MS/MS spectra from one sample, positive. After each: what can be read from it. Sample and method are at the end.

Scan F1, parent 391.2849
373.2748; 100 "C24H37O3+ (loss of H2O)" / 355.2643; 63 "C24H35O2+ (loss of 2 H2O)" / 374.2753; 23 / 353.2475; 20 / 147.1159; 17 "C11H15+" / 371.2534; 15 / 391.2822; 15 "C24H39O4+ precursor" / 161.1328; 14 "C12H17+" / 389.2654; 14 / 133.1019; 12 "C10H13+"
Tentatively cholic acid, CC(CCC(=O)O)C1CCC2C3C(O)CC4CC(O)CCC4(C)C3CC(O)C12C or a related isomer (C24H40O5, [M+H-H2O]+). Class: Steroids and steroid derivatives. Elutes at 272 s.
Candidates, with the chance of each: 0.06 3beta-Hydroxy-11-oxo-5beta-cholan-24-oic Acid, CC(CCC(=O)O)C1CCC2C3CCC4CC(O)CCC4(C)C3C(=O)CC12C as [M+H]+ | 0.04 cholic acid, CC(CCC(=O)O)C1CCC2C3C(O)CC4CC(O)CCC4(C)C3CC(O)C12C as [M+H-H2O]+ | 0.04 3a,7k-chenodeoxy-cholic-acid, CC(CCC(=O)O)C1CCC2C3C(=O)CC4CC(O)CCC4(C)C3CCC12C as [M+H]+ | 0.86 none of these

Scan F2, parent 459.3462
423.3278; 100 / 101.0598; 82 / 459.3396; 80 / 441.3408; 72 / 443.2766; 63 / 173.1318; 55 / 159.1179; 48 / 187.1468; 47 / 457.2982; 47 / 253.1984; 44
By mass alone: 173.1318 C13H17+, 101.0598 C5H9O2+. Elutes at 272 s.

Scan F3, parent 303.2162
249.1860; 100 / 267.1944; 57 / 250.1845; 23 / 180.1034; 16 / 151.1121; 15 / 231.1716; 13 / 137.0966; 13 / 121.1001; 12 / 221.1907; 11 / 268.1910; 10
C16H31O5+; most likely C16H30O5 as [M+H]+. No structure assigned. Elutes at 273 s.

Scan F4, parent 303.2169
249.1840; 100 "C16H25O2+ (loss of 3 H2O)" / 267.1930; 46 / 250.1901; 16 / 231.1744; 12 "C16H23O+ (loss of H8O4)" / 268.1941; 12 / 137.0988; 11 / 95.0863; 8 "C7H11+" / 107.0872; 7 / 121.1005; 7 "C9H13+ (loss of C7H18O5)" / 301.2122; 7
C16H31O5+; most likely C16H30O5 as [M+H]+. No structure assigned. Elutes at 274 s.

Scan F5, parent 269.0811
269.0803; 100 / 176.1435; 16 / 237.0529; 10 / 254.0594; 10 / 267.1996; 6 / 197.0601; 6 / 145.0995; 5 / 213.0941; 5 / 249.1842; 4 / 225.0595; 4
Ion formula probably C16H13O4+. Elutes at 274 s.

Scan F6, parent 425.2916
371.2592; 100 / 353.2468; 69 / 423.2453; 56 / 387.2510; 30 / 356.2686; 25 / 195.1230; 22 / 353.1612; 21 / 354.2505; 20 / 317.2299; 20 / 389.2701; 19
Losses from the precursor: 2 H2O to 389.2701, 3 H2O to 371.2592. Elutes at 274 s.

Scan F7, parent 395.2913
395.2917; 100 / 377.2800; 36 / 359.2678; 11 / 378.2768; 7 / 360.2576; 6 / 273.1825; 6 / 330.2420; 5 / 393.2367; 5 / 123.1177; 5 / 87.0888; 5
Ion formula probably C22H39N2O4+. A better scan would help confirm this. Elutes at 275 s.

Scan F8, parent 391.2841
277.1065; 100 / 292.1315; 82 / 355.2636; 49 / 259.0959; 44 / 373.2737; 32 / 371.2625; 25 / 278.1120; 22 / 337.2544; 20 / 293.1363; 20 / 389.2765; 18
The ion is C24H39O4+. A better scan would help confirm this. Some main peaks are unassigned, so the spectrum may be mixed. Elutes at 276 s.

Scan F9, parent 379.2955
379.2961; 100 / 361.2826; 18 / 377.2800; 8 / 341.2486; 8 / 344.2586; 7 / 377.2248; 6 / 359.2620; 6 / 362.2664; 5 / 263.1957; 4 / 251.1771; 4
Ion formula probably C22H39N2O3+. A better scan would help confirm this. Elutes at 276 s.

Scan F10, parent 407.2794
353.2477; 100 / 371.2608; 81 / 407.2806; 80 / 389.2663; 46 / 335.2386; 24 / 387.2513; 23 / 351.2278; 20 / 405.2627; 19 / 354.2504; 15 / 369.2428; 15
The ion is C24H39O5+. A better scan would help confirm this. Elutes at 277 s.

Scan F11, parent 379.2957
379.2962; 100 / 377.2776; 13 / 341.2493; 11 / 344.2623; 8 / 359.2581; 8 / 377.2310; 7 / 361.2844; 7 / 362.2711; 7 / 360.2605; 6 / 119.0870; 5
Ion formula probably C22H39N2O3+. A better scan would help confirm this. Elutes at 278 s.

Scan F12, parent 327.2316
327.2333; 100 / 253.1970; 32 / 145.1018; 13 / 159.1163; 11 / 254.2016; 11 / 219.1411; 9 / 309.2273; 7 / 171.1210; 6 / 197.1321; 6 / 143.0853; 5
The ion is C22H31O2+. Elutes at 278 s.

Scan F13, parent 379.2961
379.2960; 100 "C22H39N2O3+ precursor" / 361.2856; 51 "C22H37N2O2+ (loss of H2O)" / 344.2590; 14 "C22H34NO2+ (loss of H2O + NH3)" / 362.2879; 10 / 273.1844; 6 / 341.2462; 5 / 359.2574; 5 / 245.1896; 4 "C17H25O+ (loss of C5H14N2O2)" / 147.0815; 3 / 151.0740; 3
Ion formula probably C22H39N2O3+. A better scan would help confirm this. Elutes at 283 s.

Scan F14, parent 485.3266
485.3273; 100 "C30H45O5+ precursor" / 467.3144; 92 "C30H43O4+ (loss of H2O)" / 201.1638; 46 "C15H21+" / 111.0798; 41 "C7H11O+" / 173.1318; 37 "C13H17+" / 145.1008; 31 "C11H13+" / 187.1479; 29 "C14H19+" / 104.1077; 29 / 219.1729; 28 / 159.1182; 27
C30H45O5+; most likely C30H44O5 as [M+H]+. No structure assigned. Elutes at 284 s.

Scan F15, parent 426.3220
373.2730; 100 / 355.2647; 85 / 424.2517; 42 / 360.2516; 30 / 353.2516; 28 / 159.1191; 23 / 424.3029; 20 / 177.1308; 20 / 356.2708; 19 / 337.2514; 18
Tentatively cholic acid, CC(CCC(=O)O)C1CCC2C3C(O)CC4CC(O)CCC4(C)C3CC(O)C12C or a related isomer (C24H40O5, [M+NH4]+). Elutes at 284 s.

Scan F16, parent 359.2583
341.2472; 100 "C23H33O2+ (loss of H2O)" / 359.2605; 36 "C23H35O3+ precursor" / 342.2538; 12 / 213.1627; 9 / 357.2583; 9 / 171.1169; 9 "C13H15+ (loss of C10H20O3)" / 281.2275; 8 / 231.1386; 7 "C15H19O2+ (loss of C8H16O)" / 357.3044; 7 / 161.1317; 6 "C12H17+ (loss of C11H18O3)"
The ion is C23H35O3+. Elutes at 288 s.
Candidates for C23H38O5 [M+H-2H2O]+, with the chance of each: 0.30 Norcholic acid, CC(CC(=O)O)C1CCC2C3C(O)CC4CC(O)CCC4(C)C3CC(O)C12C | 0.70 none of these

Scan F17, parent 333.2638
279.2326; 100 "C18H31O2+ (loss of 3 H2O)" / 297.2419; 62 "C18H33O3+ (loss of 2 H2O)" / 209.1348; 34 / 261.2224; 23 / 298.2461; 23 / 280.2366; 20 / 95.0862; 20 "C7H11+" / 227.1420; 15 / 314.2750; 14 / 243.2111; 13 "C18H27+ (loss of H10O5)"
C18H37O5+; most likely C18H36O5 as [M+H]+. No structure assigned. Elutes at 288 s.
Candidates for C18H36O5 [M+H]+, with the chance of each: 0.10 Isophloionolic acid, O=C(O)CCCCCCCC(O)C(O)CCCCCCCCO | 0.05 9,10,13-trihydroxystearic acid, CCCCCC(O)CCC(O)C(O)CCCCCCCC(=O)O | 0.03 9,10,12-trihydroxyoctadecanoic acid, CCCCCCC(O)CC(O)C(O)CCCCCCCC(=O)O | 0.82 none of these

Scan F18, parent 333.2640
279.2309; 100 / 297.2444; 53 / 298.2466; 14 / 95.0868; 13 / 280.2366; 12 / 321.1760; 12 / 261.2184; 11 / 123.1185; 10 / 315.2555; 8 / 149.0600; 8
The ion is C18H37O5+. A better scan would help confirm this. Elutes at 289 s.

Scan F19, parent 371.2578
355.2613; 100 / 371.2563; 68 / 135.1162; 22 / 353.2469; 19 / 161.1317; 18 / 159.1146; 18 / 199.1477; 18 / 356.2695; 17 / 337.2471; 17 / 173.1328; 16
The ion is C24H35O3+. Elutes at 292 s.

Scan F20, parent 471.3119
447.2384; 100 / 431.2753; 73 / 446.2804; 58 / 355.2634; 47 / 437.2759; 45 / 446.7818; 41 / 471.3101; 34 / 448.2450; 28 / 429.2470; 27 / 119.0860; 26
Ion formula probably C29H43O5+. A better scan would help confirm this. Some main peaks are unassigned, so the spectrum may be mixed. Elutes at 293 s.

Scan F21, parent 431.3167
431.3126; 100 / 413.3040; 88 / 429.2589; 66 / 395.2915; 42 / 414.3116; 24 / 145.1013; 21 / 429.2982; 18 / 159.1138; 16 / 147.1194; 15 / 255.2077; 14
By mass alone: 145.1013 C11H13+. Elutes at 293 s.

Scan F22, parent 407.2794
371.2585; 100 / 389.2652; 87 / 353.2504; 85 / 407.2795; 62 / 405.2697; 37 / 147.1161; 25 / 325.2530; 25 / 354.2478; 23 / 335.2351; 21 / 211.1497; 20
The ion is C24H39O5+. A better scan would help confirm this. Elutes at 293 s.

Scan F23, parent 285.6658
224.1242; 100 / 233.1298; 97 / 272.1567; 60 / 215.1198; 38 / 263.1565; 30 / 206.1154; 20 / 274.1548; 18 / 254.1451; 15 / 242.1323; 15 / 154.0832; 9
No annotation. Elutes at 296 s.

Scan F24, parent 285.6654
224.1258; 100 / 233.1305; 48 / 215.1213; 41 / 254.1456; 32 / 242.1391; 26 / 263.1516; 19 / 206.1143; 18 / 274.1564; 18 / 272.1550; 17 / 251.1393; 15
Not annotated. Elutes at 297 s.

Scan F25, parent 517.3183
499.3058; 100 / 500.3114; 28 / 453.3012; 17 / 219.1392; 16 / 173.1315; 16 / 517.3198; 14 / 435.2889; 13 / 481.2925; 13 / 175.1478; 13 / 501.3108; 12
Losses from the precursor: CH2O2 + H2O to 453.3012. Elutes at 298 s.

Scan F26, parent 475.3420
457.3310; 100 "C29H45O4+ (loss of H2O)" / 439.3195; 45 "C29H43O3+ (loss of 2 H2O)" / 177.1641; 37 "C13H21+" / 458.3337; 37 / 431.2793; 36 "C26H39O5+ (loss of C3H8)" / 145.1024; 26 / 201.1653; 21 / 219.1755; 21 / 173.1324; 20 "C13H17+" / 432.2802; 18
C29H47O5+; most likely C29H46O5 as [M+H]+. No structure assigned. Elutes at 299 s.

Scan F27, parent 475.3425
457.3321; 100 "C29H45O4+ (loss of H2O)" / 439.3220; 36 "C29H43O3+ (loss of 2 H2O)" / 458.3353; 29 / 219.1750; 14 "C15H23O+" / 119.0856; 13 "C9H11+" / 475.3389; 13 "C29H47O5+ precursor" / 177.1630; 13 "C13H21+" / 455.3186; 11 / 201.1634; 10 "C15H21+" / 161.1314; 10
C29H47O5+; most likely C29H46O5 as [M+H]+. No structure assigned. Elutes at 300 s.

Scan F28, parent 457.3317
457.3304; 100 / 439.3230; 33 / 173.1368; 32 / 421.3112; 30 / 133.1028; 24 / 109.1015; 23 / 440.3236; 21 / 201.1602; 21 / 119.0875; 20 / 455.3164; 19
The ion is C29H45O4+. Elutes at 300 s.

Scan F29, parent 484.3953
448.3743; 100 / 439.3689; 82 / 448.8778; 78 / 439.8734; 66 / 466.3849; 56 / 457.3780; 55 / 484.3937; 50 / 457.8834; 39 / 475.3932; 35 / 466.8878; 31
Losses from the precursor: H2O to 466.3849, 2 H2O to 448.3743. Elutes at 300 s.

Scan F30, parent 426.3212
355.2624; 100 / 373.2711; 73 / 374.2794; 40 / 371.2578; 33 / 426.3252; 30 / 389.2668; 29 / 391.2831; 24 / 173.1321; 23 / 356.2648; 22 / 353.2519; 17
Tentatively cholic acid, CC(CCC(=O)O)C1CCC2C3C(O)CC4CC(O)CCC4(C)C3CC(O)C12C or a related isomer (C24H40O5, [M+NH4]+). Elutes at 300 s.

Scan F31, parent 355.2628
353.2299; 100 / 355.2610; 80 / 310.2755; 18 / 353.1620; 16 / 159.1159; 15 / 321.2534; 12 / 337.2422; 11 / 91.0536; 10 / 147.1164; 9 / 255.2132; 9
By mass alone: 147.1164 C11H15+, 91.0536 C7H7+. Elutes at 301 s.

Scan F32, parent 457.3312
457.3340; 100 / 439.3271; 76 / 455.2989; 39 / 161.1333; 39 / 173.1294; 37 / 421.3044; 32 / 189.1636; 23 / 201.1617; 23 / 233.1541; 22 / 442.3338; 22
The ion is C29H45O4+. Elutes at 301 s.

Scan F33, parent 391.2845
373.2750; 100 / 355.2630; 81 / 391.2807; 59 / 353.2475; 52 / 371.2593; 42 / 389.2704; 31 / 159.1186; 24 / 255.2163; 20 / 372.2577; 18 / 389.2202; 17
Tentative formulas, best first: C24H39O4+ 0.95. If C24H39O4+: fragments: 373.2750 C24H37O3+, 355.2630 C24H35O2+. Losses from the precursor: H2O to 373.2750, 2 H2O to 355.2630. Elutes at 302 s.

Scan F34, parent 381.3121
363.3010; 100 "C22H39N2O2+ (loss of H2O)" / 381.3102; 60 "C22H41N2O3+ precursor" / 165.0191; 34 / 379.1159; 15 / 346.2753; 14 "C22H36NO2+ (loss of H2O + NH3)" / 364.2941; 13 / 379.2489; 11 / 285.0779; 11 / 361.1935; 9 / 363.2622; 9
Ion formula probably C22H41N2O3+. A better scan would help confirm this. Elutes at 302 s.

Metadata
Organism: Mus musculus
Instrument: maXis
Study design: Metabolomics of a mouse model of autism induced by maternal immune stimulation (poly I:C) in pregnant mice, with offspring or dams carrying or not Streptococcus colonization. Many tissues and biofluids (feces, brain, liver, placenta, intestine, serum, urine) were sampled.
This injection: material: cecum; treatment: poly I:C, no Streptococcus
Project: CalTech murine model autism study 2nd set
